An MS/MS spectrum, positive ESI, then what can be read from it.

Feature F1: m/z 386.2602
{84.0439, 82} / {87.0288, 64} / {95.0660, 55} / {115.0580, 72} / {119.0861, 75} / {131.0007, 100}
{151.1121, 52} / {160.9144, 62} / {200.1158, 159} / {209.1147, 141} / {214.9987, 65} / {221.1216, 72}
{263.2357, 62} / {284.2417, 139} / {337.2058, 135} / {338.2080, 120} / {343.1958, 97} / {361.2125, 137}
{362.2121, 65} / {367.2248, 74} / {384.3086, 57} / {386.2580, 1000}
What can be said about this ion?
By mass alone: 119.0861 C9H11+, 84.0439 C4H6NO+. Elutes at 8.8 min.

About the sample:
Organism: Mus musculus
Mass spectrometer: maXis
Preparation in this study: Tissue and biofluid extracts analysed by LC-MS/MS on a Bruker maXis qTOF; dilution series and pooled mixes included as quality controls.
Sample metadata: treatment: poly I:C, Streptococcus; material: small intestine
Dataset: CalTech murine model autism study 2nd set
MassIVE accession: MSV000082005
